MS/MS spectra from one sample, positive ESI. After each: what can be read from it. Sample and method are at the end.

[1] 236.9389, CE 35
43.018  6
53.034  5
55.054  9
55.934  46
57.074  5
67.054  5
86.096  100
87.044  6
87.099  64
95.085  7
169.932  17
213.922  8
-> Likely inorganic or metal-containing ion. Confidence 0.80. Elutes at 5.3 min.

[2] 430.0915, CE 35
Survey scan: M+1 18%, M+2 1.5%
92.049  19 <C6H6N+>
93.057  10 <C6H7N+•>
99.055  12 <C4H7N2O+>
108.044  24 <C6H6NO+>
146.071  2
147.079  9
156.011  61 <C6H6NO2S+>
160.087  8 <C9H10N3+>
188.081  8 <C10H10N3O+>
190.097  3
254.059  100 <C10H12N3O3S+>
-> Likely Cc1cc(N(C2OC(C(=O)O)C(O)C(O)C2O)S(=O)(=O)c2ccc(N)cc2)no1 (C16H19N3O9S, [M+H]+). Likely class: Organooxygen compounds. Confidence 0.72. Elutes at 5.4 min.
Possible structures for C16H19N3O9S [M+H]+ (probability): Cc1cc(N(C2OC(C(=O)O)C(O)C(O)C2O)S(=O)(=O)c2ccc(N)cc2)no1: 72% | Cc1cc(N(C(=O)C2OC(O)C(O)C(O)C2O)S(=O)(=O)c2ccc(N)cc2)no1: 4% | something else: 24%

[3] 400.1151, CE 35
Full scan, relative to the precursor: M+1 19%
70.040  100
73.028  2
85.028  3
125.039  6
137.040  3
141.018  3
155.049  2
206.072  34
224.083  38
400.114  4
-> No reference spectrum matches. Ranked ion formulas (unconfirmed): C14H23N3NaO7S+, score 0.10. Neutral losses: C6H8O6 to 224.083. By mass alone: 70.040 C2H4N3+. Elutes at 5.4 min.

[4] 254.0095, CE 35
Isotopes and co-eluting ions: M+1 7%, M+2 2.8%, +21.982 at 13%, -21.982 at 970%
45.033  19 <C2H5O+>
46.065  12
65.038  10 <C5H5+>
81.069  8 <C6H9+>
84.959  67
87.044  10 <C4H7O2+>
92.049  45 <C6H6N+>
93.057  12 <C6H7N+•>
99.055  16
108.044  48 <C6H6NO+>
110.060  12 <C6H8NO+>
134.059  31 <C8H8NO+>
156.011  15 <C6H6NO2S+ (loss of C2H3NaO3)>
174.052  100 <C8H9NNaO2+ (loss of SO3)>
-> Tentatively Paracetamol sulfate, CC(=O)Nc1ccc(OS(=O)(=O)O)cc1 (C8H9NO5S, [M+Na]+). Confidence 0.60. Elutes at 5.5 min.
Possible structures for C8H9NO5S [M+Na]+ (probability): Paracetamol sulfate, CC(=O)Nc1ccc(OS(=O)(=O)O)cc1: 60% | something else: 40%

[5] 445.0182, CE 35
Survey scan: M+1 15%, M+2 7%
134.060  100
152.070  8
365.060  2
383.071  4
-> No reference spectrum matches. Ranked ion formulas (unconfirmed): C15H13N2O12S+, score 0.42. By mass alone: 152.070 C8H10NO2+. Elutes at 5.5 min.

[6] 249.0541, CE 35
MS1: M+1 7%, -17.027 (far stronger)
65.038  2
93.033  2
108.044  3
110.060  79 <C6H8NO+>
111.044  3
134.060  35 <C8H8NO+>
152.070  100 <C8H10NO2+ (loss of H3NO3S)>
232.028  12 <C8H10NO5S+ (loss of NH3)>
-> [M+NH4]+ of C8H9NO5S; probably Paracetamol sulfate, CC(=O)Nc1ccc(OS(=O)(=O)O)cc1 or a near isomer. Likely class: Organic sulfuric acids and derivatives. Confidence 0.89. Elutes at 5.5 min.
Possible structures for C8H9NO5S [M+NH4]+ (probability): Paracetamol sulfate, CC(=O)Nc1ccc(OS(=O)(=O)O)cc1: 45% | something else: 55%

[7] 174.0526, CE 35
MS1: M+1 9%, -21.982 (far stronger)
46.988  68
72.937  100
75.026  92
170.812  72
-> Ion formula C8H9NNaO2+; adduct and structure open. Another ion of the same compound would help confirm this. Much of the strong signal is not assigned to this ion. Elutes at 5.5 min.

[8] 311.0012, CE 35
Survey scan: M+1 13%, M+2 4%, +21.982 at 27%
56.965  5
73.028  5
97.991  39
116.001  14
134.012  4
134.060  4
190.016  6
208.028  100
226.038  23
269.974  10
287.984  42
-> Probably not a sample metabolite as such: calcium adduct ion, CaC10H11N2O5S+. Confidence 0.59. Elutes at 5.5 min.

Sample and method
Sample origin: Homo sapiens
Mass spectrometer: Thermo Orbitrap Fusion Lumos Tribrid
Run details: time: day 28 after CAR T infusion; treatment: CD19 CAR T cell therapy; method: reversed-phase positive; material: bone marrow serum; clinical group: leukemia, short-term responder to CD19 CAR T therapy; outcome: Short term responders
Title: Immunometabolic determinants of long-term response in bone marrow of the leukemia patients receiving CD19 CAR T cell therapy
